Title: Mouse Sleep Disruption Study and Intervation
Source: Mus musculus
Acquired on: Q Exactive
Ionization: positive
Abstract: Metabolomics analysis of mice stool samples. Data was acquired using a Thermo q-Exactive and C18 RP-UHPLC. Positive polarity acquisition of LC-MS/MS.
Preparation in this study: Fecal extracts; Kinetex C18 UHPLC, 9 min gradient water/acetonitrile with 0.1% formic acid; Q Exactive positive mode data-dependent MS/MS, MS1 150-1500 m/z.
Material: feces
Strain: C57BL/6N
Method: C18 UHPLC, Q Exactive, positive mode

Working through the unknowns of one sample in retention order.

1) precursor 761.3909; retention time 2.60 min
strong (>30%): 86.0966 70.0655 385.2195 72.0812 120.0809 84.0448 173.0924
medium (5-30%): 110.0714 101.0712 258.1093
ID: By mass alone: 120.0809 C8H10N+, 101.0712 C4H9N2O+, 86.0966 C5H12N+, 84.0448 C4H6NO+, 72.0812 C4H10N+, 70.0655 C4H8N+. Possible markers: 120.0809 (phenylalanine immonium), 86.0966 (leucine or isoleucine immonium), 84.0448 (glutamate or glutamine fragment). No formula scored well. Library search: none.

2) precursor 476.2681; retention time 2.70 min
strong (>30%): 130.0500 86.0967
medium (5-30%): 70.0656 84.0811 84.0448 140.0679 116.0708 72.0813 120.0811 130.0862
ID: By mass alone: 130.0500 C5H8NO3+, 120.0811 C8H10N+, 116.0708 C5H10NO2+, 86.0967 C5H12N+, 84.0811 C5H10N+, 84.0448 C4H6NO+, 72.0813 C4H10N+, 70.0656 C4H8N+. Possible markers: 86.0967 (leucine or isoleucine immonium), 84.0811 (lysine or pipecolate immonium), 84.0448 (glutamate or glutamine fragment). No formula scored well. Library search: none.

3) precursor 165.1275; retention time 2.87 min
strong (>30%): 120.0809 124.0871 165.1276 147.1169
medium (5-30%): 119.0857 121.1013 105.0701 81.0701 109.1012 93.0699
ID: Losses from the precursor: H2O to 147.1169, C2H6O to 119.0857. By mass alone: 147.1169 C11H15+, 120.0809 C8H10N+, 119.0857 C9H11+, 109.1012 C8H13+, 105.0701 C8H9+, 93.0699 C7H9+, 81.0701 C6H9+. Possible markers: 120.0809 (phenylalanine immonium). No formula scored well. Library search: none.

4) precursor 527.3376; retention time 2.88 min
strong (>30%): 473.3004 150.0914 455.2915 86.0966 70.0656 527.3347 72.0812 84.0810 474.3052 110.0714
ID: By mass alone: 86.0966 C5H12N+, 84.0810 C5H10N+, 72.0812 C4H10N+, 70.0656 C4H8N+. Possible markers: 86.0966 (leucine or isoleucine immonium), 84.0810 (lysine or pipecolate immonium), 70.0656 (proline immonium). No formula scored well. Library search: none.

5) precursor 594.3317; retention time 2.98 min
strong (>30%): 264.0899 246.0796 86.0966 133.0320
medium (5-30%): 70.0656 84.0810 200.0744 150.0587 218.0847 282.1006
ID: Candidate ion formulas, none certain: C28H52NO10S+ 0.55. If C28H52NO10S+: fragments: 282.1006 C10H20NO6S+, 264.0899 C10H18NO5S+, 246.0796 C10H16NO4S+, 218.0847 C9H16NO3S+, 200.0744 C9H14NO2S+, 150.0587 C5H12NO2S+, 133.0320 C5H9O2S+, 86.0966 C5H12N+, 84.0810 C5H10N+, 70.0656 C4H8N+. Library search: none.

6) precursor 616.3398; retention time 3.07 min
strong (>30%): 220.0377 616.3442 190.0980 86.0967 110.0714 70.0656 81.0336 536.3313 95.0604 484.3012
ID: By mass alone: 95.0604 C5H7N2+, 86.0967 C5H12N+, 70.0656 C4H8N+. Possible markers: 86.0967 (leucine or isoleucine immonium), 70.0656 (proline immonium). No formula scored well. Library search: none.

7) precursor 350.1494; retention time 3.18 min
strong (>30%): 332.1394 [C20H18N3O2+] 277.2159 95.0855 [C7H11+] 81.0702 [C6H9+] 157.0762 [C10H9N2+] 120.0809 [C8H10N+]
medium (5-30%): 205.0975 [C11H13N2O2+] 121.1012 130.0654 [C9H8N+] 350.1534 [C20H20N3O3+ (precursor)]
ID: Likely O=C1NC(Cc2ccccc2)C(=O)N2C1CC1(O)c3ccccc3NC21 or a close isomer (C20H19N3O3, [M+H]+).
Ranked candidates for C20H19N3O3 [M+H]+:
- O=C1NC(Cc2ccccc2)C(=O)N2C1CC1(O)c3ccccc3NC21, p=0.71
- other, p=0.29

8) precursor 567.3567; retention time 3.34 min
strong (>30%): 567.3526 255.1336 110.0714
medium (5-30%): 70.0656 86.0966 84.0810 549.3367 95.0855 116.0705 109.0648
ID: By mass alone: 116.0705 C5H10NO2+, 95.0855 C7H11+, 86.0966 C5H12N+, 84.0810 C5H10N+, 70.0656 C4H8N+. Possible markers: 86.0966 (leucine or isoleucine immonium), 84.0810 (lysine or pipecolate immonium), 70.0656 (proline immonium). No formula scored well. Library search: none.
